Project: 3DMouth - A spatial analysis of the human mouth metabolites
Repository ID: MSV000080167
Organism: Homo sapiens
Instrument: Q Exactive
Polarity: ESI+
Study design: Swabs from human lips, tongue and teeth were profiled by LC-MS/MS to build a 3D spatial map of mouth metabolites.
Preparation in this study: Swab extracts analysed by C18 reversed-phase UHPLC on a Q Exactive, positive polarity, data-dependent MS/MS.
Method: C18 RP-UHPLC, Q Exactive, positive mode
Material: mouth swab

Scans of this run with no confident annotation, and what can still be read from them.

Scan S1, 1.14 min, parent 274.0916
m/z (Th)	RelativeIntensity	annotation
76.9854	3.08
85.0297	17.18
123.0937	3.85
174.9711	7.38
175.0260	3.51
185.0143	4.43
188.0794	34.96
203.0250	5.91
214.0583	50.49	C9H9N3NaO2+ (loss of CH4N2O)
215.0639	5.08
220.9078	3.92
229.9330	4.60
231.0854	25.56	C9H12N4NaO2+ (loss of HNCO)
247.0525	8.31
256.9077	4.13
257.0646	43.19	C10H10N4NaO3+ (loss of NH3)
258.0718	4.74
270.9306	4.73
274.0910	100.00	C10H13N5NaO3+ precursor
Annotation: C10H13N5NaO3+; most likely C10H13N5O3 as [M+Na]+. No structure assigned. Another ion of the same compound would help confirm this. (p = 0.74)

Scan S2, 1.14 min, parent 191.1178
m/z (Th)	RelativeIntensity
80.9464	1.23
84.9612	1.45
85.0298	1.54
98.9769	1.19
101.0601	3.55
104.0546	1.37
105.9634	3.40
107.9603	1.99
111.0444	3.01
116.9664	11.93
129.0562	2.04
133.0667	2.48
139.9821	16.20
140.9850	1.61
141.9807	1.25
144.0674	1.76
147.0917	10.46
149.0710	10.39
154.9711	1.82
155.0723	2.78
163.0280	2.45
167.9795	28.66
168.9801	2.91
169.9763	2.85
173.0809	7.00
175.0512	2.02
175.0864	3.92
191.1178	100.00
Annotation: Best ion formula, uncertain: C11H15N2O+. A better scan would help confirm this.

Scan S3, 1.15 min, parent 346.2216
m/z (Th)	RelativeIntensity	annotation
81.0711	5.08	C6H9+
84.0820	5.13	C5H10N+
102.0917	100.00	C5H12NO+
103.0963	6.01
123.1185	16.52
128.1088	5.23
136.0618	41.28	C4H10NO4+
140.0682	19.90
145.0512	5.95
346.2219	57.03	C17H32NO6+ precursor
Annotation: Best ion formula, uncertain: C17H32NO6+. This spectrum alone may not be enough to confirm it. (p = 0.78).
Structure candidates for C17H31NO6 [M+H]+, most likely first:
  CC1(C)CC(O)CC(C)(C)N1CCOC(=O)CCC(=O)OCCO (in silico), p=0.12
  COC(=O)CC(OCCN1C(C)(C)CC(O)CC1(C)C)C(=O)OC, p=0.04
  none of these, p=0.84

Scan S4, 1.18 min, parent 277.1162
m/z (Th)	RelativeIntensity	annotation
84.0457	1.82
84.9608	2.74
85.0296	8.81	C4H5O2+
88.0762	35.99	C4H10NO+
111.0454	1.98
120.0826	1.88
147.1609	1.81
149.0235	22.64	C8H5O3+
158.9775	1.77
177.0732	1.79
188.2259	1.79
192.0784	4.11
213.9258	8.42
215.9037	2.42
217.0896	2.48
217.1093	2.50
235.1713	2.88
236.9413	2.10
237.9115	2.50
250.0526	3.92
253.8835	3.91
255.9145	2.07
277.1157	100.00	C12H18N2NaO4+ precursor
Annotation: [M+Na]+ of C12H18N2O4; a weak lead is Cc1ccc(NC(=O)OCCOCCO)cc1N or something close to it. Likely class: Benzene and substituted derivatives. Another ion of the same compound would help confirm this. (p = 0.50)

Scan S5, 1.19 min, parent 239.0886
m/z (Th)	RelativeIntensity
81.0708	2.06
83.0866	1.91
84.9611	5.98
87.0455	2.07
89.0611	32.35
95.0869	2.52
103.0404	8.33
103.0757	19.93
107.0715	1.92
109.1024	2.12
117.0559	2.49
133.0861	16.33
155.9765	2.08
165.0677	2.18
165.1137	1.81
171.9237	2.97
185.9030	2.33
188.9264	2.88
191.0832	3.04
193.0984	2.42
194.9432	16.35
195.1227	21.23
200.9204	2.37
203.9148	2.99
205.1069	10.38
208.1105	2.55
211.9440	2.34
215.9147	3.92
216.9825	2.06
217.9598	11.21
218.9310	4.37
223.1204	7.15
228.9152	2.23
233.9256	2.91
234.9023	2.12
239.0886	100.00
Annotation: Ion formula C10H16NaO5+; adduct and structure open. Another ion of the same compound would help confirm this.

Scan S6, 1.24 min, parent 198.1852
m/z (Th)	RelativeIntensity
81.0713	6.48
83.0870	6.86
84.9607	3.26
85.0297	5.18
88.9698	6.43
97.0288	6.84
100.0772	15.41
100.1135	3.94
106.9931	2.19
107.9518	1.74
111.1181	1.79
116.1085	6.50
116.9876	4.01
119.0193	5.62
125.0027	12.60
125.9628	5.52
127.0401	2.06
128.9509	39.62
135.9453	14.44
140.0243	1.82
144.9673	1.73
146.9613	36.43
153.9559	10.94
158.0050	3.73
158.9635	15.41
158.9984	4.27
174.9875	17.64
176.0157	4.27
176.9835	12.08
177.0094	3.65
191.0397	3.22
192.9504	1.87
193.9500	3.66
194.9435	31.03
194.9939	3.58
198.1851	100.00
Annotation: Best ion formula, uncertain: C12H24NO+. This spectrum alone may not be enough to confirm it. Much of the strong signal is not assigned to this ion.

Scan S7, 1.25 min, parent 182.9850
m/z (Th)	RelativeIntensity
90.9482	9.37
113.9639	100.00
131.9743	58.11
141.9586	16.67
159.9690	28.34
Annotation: Reads as inorganic or metal-containing ion. (p = 0.80)

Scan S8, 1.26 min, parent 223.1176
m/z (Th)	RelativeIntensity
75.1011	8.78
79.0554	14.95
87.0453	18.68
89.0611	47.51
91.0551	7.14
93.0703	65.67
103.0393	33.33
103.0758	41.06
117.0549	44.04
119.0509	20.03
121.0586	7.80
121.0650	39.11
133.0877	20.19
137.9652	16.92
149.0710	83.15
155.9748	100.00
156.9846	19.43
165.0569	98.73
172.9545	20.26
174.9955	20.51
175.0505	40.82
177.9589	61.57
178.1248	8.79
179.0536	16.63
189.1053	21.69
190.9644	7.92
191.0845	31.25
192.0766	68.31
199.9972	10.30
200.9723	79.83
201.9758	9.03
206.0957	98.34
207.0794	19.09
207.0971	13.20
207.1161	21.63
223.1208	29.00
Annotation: Ion formula C9H19O6+; adduct and structure open. A better scan would help confirm this. Much of the strong signal is not assigned to this ion.

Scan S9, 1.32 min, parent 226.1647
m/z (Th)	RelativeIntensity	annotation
89.0602	52.44	C4H9O2+
103.0757	100.00	C5H11O2+ from *CCOCCOC
104.0801	5.31
121.0874	5.10
133.0877	33.35
147.1035	13.26
163.9422	4.84
165.1145	4.00
184.9719	4.13
203.9390	7.63
209.1381	66.06	C9H21O5+ (loss of NH3)
210.1418	9.47
Annotation: [M+NH4]+ of C9H20O5, probably COCCOCCOCCOCCO. Likely class: Organooxygen compounds. (p = 0.81).
Structure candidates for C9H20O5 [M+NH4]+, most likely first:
  COCCOCCOCCOCCO, p=0.81
  none of these, p=0.19

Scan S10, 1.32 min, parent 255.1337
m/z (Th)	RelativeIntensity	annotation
89.0602	19.08	C4H9O2+
107.0706	18.30	C4H11O3+
149.0709	100.00	C8H9N2O+
150.0745	10.05
167.0816	5.26	C8H11N2O2+ (loss of C4H8O2)
193.0970	38.45	C10H13N2O2+ (loss of C2H6O2)
194.1005	6.73
213.9259	5.95
Annotation: [M+H]+ of C12H18N2O4; a weak lead is Cc1ccc(NC(=O)OCCOCCO)cc1N or something close to it. Likely class: Benzene and substituted derivatives. (p = 0.51).
Structure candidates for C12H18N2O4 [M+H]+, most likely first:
  Cc1ccc(NC(=O)OCCOCCO)cc1N, p=0.39
  Cc1ccc(N)cc1NC(=O)OCCOCCO, p=0.21
  Cc1c(N)cccc1NC(=O)OCCOCCO, p=0.15
  none of these, p=0.25

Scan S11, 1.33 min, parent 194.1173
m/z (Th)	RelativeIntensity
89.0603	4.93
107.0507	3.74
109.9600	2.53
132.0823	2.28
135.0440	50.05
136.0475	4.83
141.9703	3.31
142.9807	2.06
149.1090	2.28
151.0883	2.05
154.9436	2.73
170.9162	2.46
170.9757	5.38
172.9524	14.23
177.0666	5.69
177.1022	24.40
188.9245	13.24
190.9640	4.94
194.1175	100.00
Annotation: Ion formula C11H16NO2+; adduct and structure open.

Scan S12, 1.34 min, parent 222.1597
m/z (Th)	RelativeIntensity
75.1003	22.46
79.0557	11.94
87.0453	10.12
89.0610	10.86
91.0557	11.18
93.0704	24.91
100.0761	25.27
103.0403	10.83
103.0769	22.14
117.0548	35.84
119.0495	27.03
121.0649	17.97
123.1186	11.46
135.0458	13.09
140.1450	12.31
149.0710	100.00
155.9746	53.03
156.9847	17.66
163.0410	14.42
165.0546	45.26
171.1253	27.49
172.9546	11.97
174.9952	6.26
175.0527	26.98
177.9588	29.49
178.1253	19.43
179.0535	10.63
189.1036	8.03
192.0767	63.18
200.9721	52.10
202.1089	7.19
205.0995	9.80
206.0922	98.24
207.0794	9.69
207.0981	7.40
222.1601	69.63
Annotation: C12H20N3O+; most likely C12H19N3O as [M+H]+. No structure assigned. Much of the strong signal is not assigned to this ion.

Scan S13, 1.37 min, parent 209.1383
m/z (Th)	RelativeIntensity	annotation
89.0602	57.76	C4H9O2+
103.0757	100.00	C5H11O2+
104.0803	6.82
133.0859	23.43	C6H13O3+ (loss of C3H8O2)
147.1035	5.54
149.0708	9.90
191.0816	11.59
192.0814	8.16
192.0872	8.14
200.9217	7.19
203.9381	11.22
205.9310	4.71
209.1388	7.62	C9H21O5+ precursor
Annotation: [M+H]+ of C9H20O5; a weak lead is COCCOCCOCCOCCO or something close to it. (p = 0.52).
Structure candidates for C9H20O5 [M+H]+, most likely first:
  COCCOCCOCCOCCO, p=0.34
  none of these, p=0.66

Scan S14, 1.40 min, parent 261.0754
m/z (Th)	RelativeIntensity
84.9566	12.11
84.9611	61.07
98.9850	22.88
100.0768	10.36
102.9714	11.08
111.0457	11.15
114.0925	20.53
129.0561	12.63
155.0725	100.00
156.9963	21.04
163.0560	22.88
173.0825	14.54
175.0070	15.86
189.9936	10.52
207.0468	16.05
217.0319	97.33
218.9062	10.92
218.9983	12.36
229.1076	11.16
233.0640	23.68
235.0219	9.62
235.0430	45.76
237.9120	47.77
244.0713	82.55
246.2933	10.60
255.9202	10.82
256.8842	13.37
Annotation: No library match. No confident formula. Low-mass fragments fit 114.0925 C6H12NO+, 100.0768 C5H10NO+.

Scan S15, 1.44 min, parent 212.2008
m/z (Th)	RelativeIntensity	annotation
81.0705	3.75	C6H9+
83.0869	1.96
84.9610	1.02
88.0770	1.33
98.9765	0.51
99.9882	0.66
112.1124	2.54	C7H14N+
114.1280	3.86	C7H16N+ (loss of C6H10O)
130.1227	7.58	C7H16NO+ (loss of C6H10)
158.9981	0.59
172.9536	0.88
188.9260	0.66
193.9321	1.05
200.0461	0.56
201.9237	0.50
212.2008	100.00	C13H26NO+ precursor
Annotation: C13H26NO+; most likely C13H25NO as [M+H]+. No structure assigned. A better scan would help confirm this. (p = 0.82).
Structure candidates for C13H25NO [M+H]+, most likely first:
  N-cyclohexyl-N,4-dimethylpentanamide, CC(C)CCC(=O)N(C)C1CCCCC1, p=0.10
  none of these, p=0.90

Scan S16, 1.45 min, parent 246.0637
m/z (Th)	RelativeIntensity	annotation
84.9610	7.24
85.0289	68.60	C4H5O2+
114.0915	100.00	C6H12NO+
115.0964	11.16
124.0872	23.63	C6H10N3+
155.0715	4.15
158.1174	20.64
187.0968	12.08
188.0734	13.50
204.0797	6.46
224.9309	11.64
231.0912	7.53
237.9124	6.27
246.0639	12.45	C10H13KN3O2+ precursor
Annotation: Best ion formula, uncertain: C10H13KN3O2+. Another ion of the same compound would help confirm this. (p = 0.88)
